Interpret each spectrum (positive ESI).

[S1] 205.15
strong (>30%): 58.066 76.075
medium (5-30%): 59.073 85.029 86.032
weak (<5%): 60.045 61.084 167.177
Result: Low-mass fragments fit 58.066 C3H8N+. It comes off at 9.7 min.

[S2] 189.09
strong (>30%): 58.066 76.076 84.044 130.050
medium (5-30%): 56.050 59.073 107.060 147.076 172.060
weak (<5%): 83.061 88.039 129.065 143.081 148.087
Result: Low-mass fragments fit 58.066 C3H8N+, 56.050 C3H6N+. It comes off at 9.7 min.

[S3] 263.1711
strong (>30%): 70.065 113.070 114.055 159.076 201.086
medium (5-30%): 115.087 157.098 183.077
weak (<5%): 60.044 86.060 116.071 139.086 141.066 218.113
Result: Low-mass fragments fit 115.087 C5H11N2O+, 114.055 C5H8NO2+, 70.065 C4H8N+. Often a marker: 70.065 (proline immonium); isomers are possible. It comes off at 9.8 min.

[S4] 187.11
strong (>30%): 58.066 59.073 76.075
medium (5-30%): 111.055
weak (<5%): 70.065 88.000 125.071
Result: Low-mass fragments fit 58.066 C3H8N+. It comes off at 9.8 min.

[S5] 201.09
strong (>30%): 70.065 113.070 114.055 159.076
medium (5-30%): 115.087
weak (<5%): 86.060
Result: Low-mass fragments fit 70.065 C4H8N+. Often a marker: 70.065 (proline immonium); isomers are possible. It comes off at 9.8 min.

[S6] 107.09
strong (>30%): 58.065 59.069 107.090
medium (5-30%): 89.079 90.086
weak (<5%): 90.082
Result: Best ion formula, uncertain: C4H12NO2+. The selected precursor is its M+1 isotope peak. It comes off at 9.8 min.

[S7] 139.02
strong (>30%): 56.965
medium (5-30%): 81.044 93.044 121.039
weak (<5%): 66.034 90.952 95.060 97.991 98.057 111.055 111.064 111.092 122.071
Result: Low-mass fragments fit 93.044 C5H5N2+. It comes off at 9.8 min.

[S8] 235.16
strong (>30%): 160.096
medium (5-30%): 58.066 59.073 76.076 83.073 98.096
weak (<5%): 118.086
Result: Low-mass fragments fit 98.096 C6H12N+, 76.076 C3H10NO+, 58.066 C3H8N+. It comes off at 9.8 min.

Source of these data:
Organism: Homo sapiens
Mass spectrometer: Q Exactive
Sample metadata: method: pHILIC, Q Exactive, positive mode MS/MS; smoking: NonSmoker; clinical group: resistant hypertension patients; extract: chloroform/methanol/water (1:3:1); material: urine
Project: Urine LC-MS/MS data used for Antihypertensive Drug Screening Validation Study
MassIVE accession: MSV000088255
